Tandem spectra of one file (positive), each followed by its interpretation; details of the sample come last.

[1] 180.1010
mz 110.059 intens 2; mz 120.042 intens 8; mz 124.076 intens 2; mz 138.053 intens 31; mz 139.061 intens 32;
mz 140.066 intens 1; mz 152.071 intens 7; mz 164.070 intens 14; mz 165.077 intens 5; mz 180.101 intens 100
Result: Neutral losses: C3H6 to 138.053. By mass alone: 124.076 C7H10NO+. No confident formula. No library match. Eluted at 0.8 min.

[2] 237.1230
mz 103.052 intens 9; mz 108.041 intens 6; mz 109.076 intens 7 = C6H9N2+; mz 120.080 intens 100 = C8H10N+; mz 121.081 intens 15;
mz 131.051 intens 5; mz 146.093 intens 4; mz 148.112 intens 6 = C10H14N+ (C2H3NO3 lost); mz 149.058 intens 4 = C9H9O2+ (C3H8N2O lost); mz 166.087 intens 20;
mz 191.115 intens 6; mz 235.145 intens 8
Result: Likely formula C12H16N2O3 ([M+H]+, ion C12H17N2O3+). A better scan would help confirm this. Eluted at 0.9 min.
Chance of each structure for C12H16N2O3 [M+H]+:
  beta-Ala-Phe, NCCC(=O)NC(Cc1ccccc1)C(=O)O 25%
  Ala-phe, CC(N)C(=O)NC(Cc1ccccc1)C(=O)O 23%
  2-(ethylcarbamoylamino)-3-phenylpropanoic acid, CCNC(=O)NC(Cc1ccccc1)C(=O)O 3%
  other 49%

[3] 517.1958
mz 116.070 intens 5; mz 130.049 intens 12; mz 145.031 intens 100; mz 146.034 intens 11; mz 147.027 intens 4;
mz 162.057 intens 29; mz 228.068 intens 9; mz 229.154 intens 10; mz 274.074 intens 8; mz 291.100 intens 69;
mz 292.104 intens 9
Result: By mass alone: 130.049 C5H8NO3+, 116.070 C5H10NO2+. No confident formula. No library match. Eluted at 0.7 min.

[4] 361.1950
mz 105.033 intens 11 = C7H5O+; mz 130.047 intens 6; mz 145.049 intens 6 = C6H9O4+; mz 158.096 intens 16 = C11H12N+; mz 163.075 intens 13 = C10H11O2+;
mz 168.079 intens 6; mz 182.118 intens 7; mz 185.055 intens 13 = C7H9N2O4+; mz 185.105 intens 6; mz 200.127 intens 100 = C10H18NO3+;
mz 201.129 intens 9; mz 218.138 intens 12 = C10H20NO4+; mz 307.165 intens 14; mz 325.178 intens 9
Result: Likely formula C16H28N2O7 ([M+H]+, ion C16H29N2O7+). Eluted at 1.4 min.

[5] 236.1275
mz 91.052 intens 5; mz 103.052 intens 14; mz 105.071 intens 8; mz 107.048 intens 7 = C7H7O+; mz 118.065 intens 14 = C8H8N+;
mz 119.071 intens 100; mz 120.081 intens 49 = C8H10N+; mz 121.084 intens 8; mz 131.085 intens 4 = C10H11+; mz 132.079 intens 9;
mz 157.088 intens 10; mz 172.111 intens 20 = C12H14N+ (CH2O2 + H2O lost); mz 190.121 intens 45 = C12H16NO+ (CH2O2 lost); mz 191.125 intens 7
Result: Best ion formula, uncertain: C13H18NO3+. This spectrum alone may not be enough to confirm it. Eluted at 1.1 min.
Chance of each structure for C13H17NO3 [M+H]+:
  CC(=O)C(C)NC(Cc1ccccc1)C(=O)O (in silico) 11%
  other 89%

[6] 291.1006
mz 84.044 intens 50 = C4H6NO+; mz 86.990 intens 10 = C3H3OS+; mz 99.027 intens 8; mz 102.052 intens 12; mz 104.999 intens 24 = C3H5O2S+;
mz 119.047 intens 10; mz 130.049 intens 15 = C5H8NO3+; mz 136.073 intens 33; mz 145.030 intens 100 = C6H9O2S+; mz 147.048 intens 90;
mz 157.074 intens 9; mz 162.059 intens 12; mz 165.054 intens 16 = C9H9O3+; mz 182.080 intens 8 = C9H12NO3+
Result: [M+H]+ of C11H18N2O5S; best candidate, uncertain: CC=CSCC(NC(=O)CCC(N)C(=O)O)C(=O)O. Likely class: Carboxylic acids and derivatives. A better scan would help confirm this. Eluted at 1.3 min.
Chance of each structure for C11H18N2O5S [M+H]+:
  CC=CSCC(NC(=O)CCC(N)C(=O)O)C(=O)O 60%
  other 40%

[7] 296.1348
mz 84.044 intens 18 = C4H6NO+; mz 86.096 intens 6 = C5H12N+; mz 120.080 intens 38 = C8H10N+; mz 136.063 intens 9; mz 141.052 intens 30 = C5H7N3O2+•;
mz 147.026 intens 6; mz 148.032 intens 5; mz 149.062 intens 4; mz 164.092 intens 100 = C7H10N5+; mz 165.092 intens 7;
mz 166.084 intens 12 = C7H10N4O+•; mz 182.080 intens 5 = C9H12NO3+; mz 250.112 intens 4
Result: [M+H]+ of C12H17N5O4; a weak lead is n6-ethyladenosine, CCNc1ncnc2c1ncn2C1OC(CO)C(O)C1O or something close to it. Eluted at 1.1 min.
Chance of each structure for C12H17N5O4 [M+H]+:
  N6,N6-Dimethyladenosine, CN(C)c1ncnc2c1ncn2C1OC(CO)C(O)C1O 16%
  n6-ethyladenosine, CCNc1ncnc2c1ncn2C1OC(CO)C(O)C1O 3%
  other 81%

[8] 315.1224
mz 70.066 intens 6; mz 84.044 intens 15; mz 105.033 intens 34 = C7H5O+; mz 128.066 intens 7; mz 130.051 intens 16;
mz 132.101 intens 6; mz 149.059 intens 100 = C9H9O2+; mz 150.066 intens 9; mz 158.081 intens 40; mz 167.069 intens 6 = C9H11O3+;
mz 170.043 intens 8; mz 184.109 intens 10; mz 194.094 intens 6; mz 240.106 intens 12
Result: Likely Diethylene glycol dibenzoate, O=C(OCCOCCOC(=O)c1ccccc1)c1ccccc1 or a close isomer (C18H18O5, [M+H]+). Eluted at 1.1 min.
Chance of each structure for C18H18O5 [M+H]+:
  Diethylene glycol dibenzoate, O=C(OCCOCCOC(=O)c1ccccc1)c1ccccc1 44%
  other 56%

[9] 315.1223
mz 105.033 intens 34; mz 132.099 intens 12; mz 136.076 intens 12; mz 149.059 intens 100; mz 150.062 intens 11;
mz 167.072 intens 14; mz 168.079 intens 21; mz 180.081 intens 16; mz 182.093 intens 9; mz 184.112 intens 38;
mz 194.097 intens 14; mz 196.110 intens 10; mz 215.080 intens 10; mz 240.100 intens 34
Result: Best ion formula, uncertain: C18H19O5+. Eluted at 0.9 min.

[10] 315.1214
mz 84.044 intens 14; mz 105.033 intens 21 = C7H5O+; mz 116.072 intens 11; mz 130.049 intens 15; mz 130.090 intens 7;
mz 149.058 intens 100 = C9H9O2+; mz 150.061 intens 9; mz 158.083 intens 38; mz 168.076 intens 5; mz 170.044 intens 8;
mz 184.109 intens 6; mz 194.094 intens 5; mz 198.112 intens 6; mz 240.099 intens 5
Result: [M+H]+ of C18H18O5; a weak lead is Diethylene glycol dibenzoate, O=C(OCCOCCOC(=O)c1ccccc1)c1ccccc1 or something close to it. A better scan would help confirm this. Eluted at 1.2 min.
Chance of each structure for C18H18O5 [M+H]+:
  Diethylene glycol dibenzoate, O=C(OCCOCCOC(=O)c1ccccc1)c1ccccc1 36%
  other 64%

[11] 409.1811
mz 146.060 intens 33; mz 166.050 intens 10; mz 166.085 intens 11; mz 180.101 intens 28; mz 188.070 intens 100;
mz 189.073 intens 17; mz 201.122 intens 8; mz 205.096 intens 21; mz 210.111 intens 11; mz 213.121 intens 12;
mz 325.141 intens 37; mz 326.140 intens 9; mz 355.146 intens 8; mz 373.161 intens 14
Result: No confident formula. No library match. Eluted at 0.9 min.

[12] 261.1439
mz 70.065 intens 15 = C4H8N+; mz 84.044 intens 100 = C4H6NO+; mz 86.096 intens 57 = C5H12N+; mz 114.055 intens 14 = C5H8NO2+; mz 130.050 intens 29 = C5H8NO3+;
mz 132.101 intens 25 = C6H14NO2+; mz 142.047 intens 46; mz 152.107 intens 16 = C9H14NO+; mz 157.061 intens 13; mz 169.085 intens 12 = C9H13O3+ (C2H8N2O2 lost);
mz 198.113 intens 42; mz 214.060 intens 31; mz 232.073 intens 13; mz 244.118 intens 18
Result: Likely gamma-Glutamylleucine, CC(C)CC(NC(=O)CCC(N)C(=O)O)C(=O)O or a close isomer (C11H20N2O5, [M+H]+). Likely class: Carboxylic acids and derivatives. Eluted at 1.2 min.
Chance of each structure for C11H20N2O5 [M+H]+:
  gamma-Glutamylleucine, CC(C)CC(NC(=O)CCC(N)C(=O)O)C(=O)O 46%
  gamma-Glu-Ile, CCC(C)C(NC(=O)CCC(N)C(=O)O)C(=O)O 5%
  CC(C)CC(NC(CCC(N)=O)C(=O)O)C(=O)O 4%
  Glu-Leu, CC(C)CC(NC(=O)C(N)CCC(=O)O)C(=O)O 3%
  other 42%

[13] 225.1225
mz 70.066 intens 22; mz 84.081 intens 11 = C5H10N+; mz 86.096 intens 24 = C5H12N+; mz 95.059 intens 5 = C5H7N2+; mz 114.091 intens 6 = C6H12NO+;
mz 116.071 intens 39 = C5H10NO2+; mz 119.048 intens 11 = C8H7O+; mz 134.096 intens 100 = C9H12N+ (C2H5NO3 lost); mz 135.098 intens 10; mz 136.075 intens 26 = C8H10NO+ (C3H7NO2 lost);
mz 161.107 intens 23 = C10H13N2+ (CH2O2 + H2O lost); mz 223.148 intens 6
Result: Likely formula C11H16N2O3 ([M+H]+, ion C11H17N2O3+). Eluted at 1.1 min.

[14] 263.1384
mz 70.065 intens 100 = C4H8N+; mz 86.095 intens 6; mz 91.055 intens 4; mz 120.080 intens 26 = C8H10N+; mz 130.049 intens 5 = C5H8NO3+;
mz 142.063 intens 10; mz 146.058 intens 6; mz 166.083 intens 6; mz 170.060 intens 51 = C11H8NO+ (C3H11NO2 lost); mz 171.063 intens 6;
mz 175.086 intens 7 = C10H11N2O+ (C4H8O2 lost); mz 188.071 intens 16; mz 215.064 intens 9; mz 263.137 intens 12 = C14H19N2O3+ precursor
Result: Likely formula C14H18N2O3 ([M+H]+, ion C14H19N2O3+). Likely class: Carboxylic acids and derivatives. Eluted at 1.3 min.

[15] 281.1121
mz 91.053 intens 6; mz 105.067 intens 13; mz 120.079 intens 100 = C8H10N+; mz 121.082 intens 6; mz 130.063 intens 11 = C9H8N+;
mz 133.077 intens 7; mz 136.063 intens 8; mz 147.095 intens 5; mz 166.086 intens 15 = C9H12NO2+; mz 172.073 intens 6;
mz 175.085 intens 12 = C10H11N2O+; mz 182.059 intens 8 = C12H8NO+ (CH9NO4 lost); mz 200.069 intens 14 = C12H10NO2+ (CH7NO3 lost); mz 266.135 intens 8
Result: Best ion formula, uncertain: C13H17N2O5+. This spectrum alone may not be enough to confirm it. Eluted at 0.9 min.
Chance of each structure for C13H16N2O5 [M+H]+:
  beta-aspartyl-phenylalanine, NC(CC(=O)NC(Cc1ccccc1)C(=O)O)C(=O)O 10%
  Asp-Phe, NC(CC(=O)O)C(=O)NC(Cc1ccccc1)C(=O)O 3%
  other 87%

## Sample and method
Source given for the study: food fermentation metagenome
Acquired on: maXis
Preparation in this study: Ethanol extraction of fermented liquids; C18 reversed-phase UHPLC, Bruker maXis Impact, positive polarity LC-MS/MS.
Sample metadata: extract: ethanol; food ontology: plant; material: Teriyaki_sauce; method: C18 RP-UHPLC, positive mode, maXis Impact; setting: food
Study: GFOP - Food - Plate3 fermentedLQ
Repository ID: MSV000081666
